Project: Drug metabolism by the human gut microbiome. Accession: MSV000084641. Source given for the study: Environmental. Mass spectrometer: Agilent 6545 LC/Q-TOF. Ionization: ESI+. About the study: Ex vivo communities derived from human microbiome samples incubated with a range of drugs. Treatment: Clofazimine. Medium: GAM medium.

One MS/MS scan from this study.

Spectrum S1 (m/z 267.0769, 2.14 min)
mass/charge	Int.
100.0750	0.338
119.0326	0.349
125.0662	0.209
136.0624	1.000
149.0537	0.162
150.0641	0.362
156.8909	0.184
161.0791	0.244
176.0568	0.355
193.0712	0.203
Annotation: By mass alone: 100.0750 C5H10NO+.
